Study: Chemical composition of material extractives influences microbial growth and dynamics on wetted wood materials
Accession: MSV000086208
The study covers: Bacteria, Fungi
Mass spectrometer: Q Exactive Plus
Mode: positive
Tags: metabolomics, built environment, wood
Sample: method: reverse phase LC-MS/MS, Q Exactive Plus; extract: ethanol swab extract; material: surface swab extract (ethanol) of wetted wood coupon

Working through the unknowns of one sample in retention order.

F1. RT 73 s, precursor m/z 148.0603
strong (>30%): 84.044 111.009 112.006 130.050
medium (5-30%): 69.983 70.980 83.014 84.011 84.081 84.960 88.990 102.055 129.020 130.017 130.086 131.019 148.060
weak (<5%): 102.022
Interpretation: C5H10NO4+; most likely C5H9NO4 as [M+H]+. No structure assigned. Some main peaks are unassigned, so the spectrum may be mixed.

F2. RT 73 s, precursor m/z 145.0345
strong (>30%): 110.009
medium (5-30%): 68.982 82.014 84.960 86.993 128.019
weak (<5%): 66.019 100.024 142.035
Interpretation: Reads as magnesium adduct ion (MgC4H9O4+).

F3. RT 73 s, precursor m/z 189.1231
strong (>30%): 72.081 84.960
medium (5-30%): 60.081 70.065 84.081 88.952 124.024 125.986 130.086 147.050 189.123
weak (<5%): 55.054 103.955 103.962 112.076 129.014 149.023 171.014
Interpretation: C8H17N2O3+; most likely C8H16N2O3 as [M+H]+. No structure assigned. Some main peaks are unassigned, so the spectrum may be mixed.

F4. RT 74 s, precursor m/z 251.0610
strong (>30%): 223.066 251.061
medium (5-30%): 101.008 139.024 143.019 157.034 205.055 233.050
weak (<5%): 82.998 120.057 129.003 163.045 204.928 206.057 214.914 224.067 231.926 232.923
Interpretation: Losses from the precursor: H2O to 233.050, CO to 223.066, CH2O2 to 205.055. Formula: undetermined. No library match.

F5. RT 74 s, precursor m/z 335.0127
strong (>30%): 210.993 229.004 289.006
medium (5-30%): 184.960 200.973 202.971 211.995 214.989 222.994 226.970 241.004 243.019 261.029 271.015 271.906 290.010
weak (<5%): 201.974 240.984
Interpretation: Losses from the precursor: CH2O2 to 289.006, C5H8O4 to 202.971. Tentative formulas, best first: C9H11N4O6S2+ (score 0.28, explains 96%). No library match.

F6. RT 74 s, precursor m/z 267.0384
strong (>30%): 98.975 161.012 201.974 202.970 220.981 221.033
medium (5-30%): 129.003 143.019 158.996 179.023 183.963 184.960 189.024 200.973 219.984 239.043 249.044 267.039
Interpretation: Reads as calcium adduct ion (CaC7H15O8+). A better scan would help confirm this.

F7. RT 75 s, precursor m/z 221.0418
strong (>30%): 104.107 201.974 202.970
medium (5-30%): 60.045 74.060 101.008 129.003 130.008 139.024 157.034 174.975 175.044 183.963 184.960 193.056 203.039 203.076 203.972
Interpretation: By mass alone: 74.060 C3H8NO+, 60.045 C2H6NO+. Formula: undetermined. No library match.

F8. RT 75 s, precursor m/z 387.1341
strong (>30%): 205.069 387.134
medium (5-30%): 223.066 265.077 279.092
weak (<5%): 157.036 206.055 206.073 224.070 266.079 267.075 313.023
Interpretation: Tentative formulas, best first: C15H23N4O6S+ (score 0.10, explains 89%). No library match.

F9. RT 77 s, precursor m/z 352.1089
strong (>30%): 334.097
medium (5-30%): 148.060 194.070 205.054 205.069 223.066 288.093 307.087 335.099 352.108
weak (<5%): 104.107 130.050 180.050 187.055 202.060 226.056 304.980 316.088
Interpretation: Losses from the precursor: H2O to 334.097, CH2O2 + H2O to 288.093, C5H7NO3 to 223.066. Tentative formulas, best first: C16H16F2N3O4+ (score 0.09, explains 91%). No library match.

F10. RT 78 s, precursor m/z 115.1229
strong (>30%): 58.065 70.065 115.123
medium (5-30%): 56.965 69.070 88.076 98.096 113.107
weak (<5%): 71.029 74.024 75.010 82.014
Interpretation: C6H15N2+; most likely C6H14N2 as [M+H]+. No structure assigned.
Peak formulas, by exact mass: 58.065 = C3H8N+ (loss of C3H7N); 69.070 = C5H9+ (loss of CH6N2); 70.065 = C4H8N+ (loss of C2H7N); 98.096 = C6H12N+ (loss of NH3); 115.123 = precursor
Candidates for C6H14N2 [M+H]+, with the chance of each: 2,5-dimethylpiperazine, CC1CNC(C)CN1 (6%); 1,5-Diazacyclooctane, C1CNCCCNC1 (4%); something else (90%)

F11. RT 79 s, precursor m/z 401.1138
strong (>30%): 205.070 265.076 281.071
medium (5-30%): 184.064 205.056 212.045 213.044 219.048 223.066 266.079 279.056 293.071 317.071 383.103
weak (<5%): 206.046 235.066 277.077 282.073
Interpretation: Losses from the precursor: H2O to 383.103. Tentative formulas, best first: C15H21N4O7S+ (score 0.27, explains 100%). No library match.

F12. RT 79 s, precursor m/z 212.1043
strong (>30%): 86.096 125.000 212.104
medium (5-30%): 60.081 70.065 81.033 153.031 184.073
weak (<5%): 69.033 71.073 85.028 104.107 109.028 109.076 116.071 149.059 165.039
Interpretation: [M]+ of C7H19NO4P, probably 2-[ethoxy(hydroxy)phosphoryl]oxyethyl-trimethylazanium, CCOP(=O)(O)OCC[N+](C)(C)C.
Peak formulas, by exact mass: 60.081 = C3H10N+ protonated trimethylamine; 69.033 = C4H5O+; 70.065 = C4H8N+; 81.033 = C5H5O+; 86.096 = C5H12N+; 104.107 = C5H14NO+ choline; 125.000 = C2H6O4P+ (loss of C5H13N); 153.031 = C4H10O4P+ (loss of C3H9N); 184.073 = C5H15NO4P+ phosphocholine head group; 212.104 = precursor
Candidates for C7H19NO4P [M]+, with the chance of each: 2-[ethoxy(hydroxy)phosphoryl]oxyethyl-trimethylazanium, CCOP(=O)(O)OCC[N+](C)(C)C (78%); something else (22%)

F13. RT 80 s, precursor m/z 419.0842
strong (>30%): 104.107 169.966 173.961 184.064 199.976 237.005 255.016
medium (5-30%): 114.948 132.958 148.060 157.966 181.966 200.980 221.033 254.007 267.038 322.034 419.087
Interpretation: Reads as iron adduct ion (FeC12H27O12+).

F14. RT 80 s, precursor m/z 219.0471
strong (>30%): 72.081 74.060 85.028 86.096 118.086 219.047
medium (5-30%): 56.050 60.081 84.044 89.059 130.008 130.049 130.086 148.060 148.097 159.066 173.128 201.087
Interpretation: By mass alone: 89.059 C4H9O2+, 56.050 C3H6N+. Formula: undetermined. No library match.

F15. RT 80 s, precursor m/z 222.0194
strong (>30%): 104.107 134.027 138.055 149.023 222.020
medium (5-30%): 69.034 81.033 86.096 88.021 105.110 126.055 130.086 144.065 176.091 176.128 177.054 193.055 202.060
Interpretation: Best ion formula, uncertain: C5H13KNO4S+. This ion alone may not settle the call. Some main peaks are unassigned, so the spectrum may be mixed.
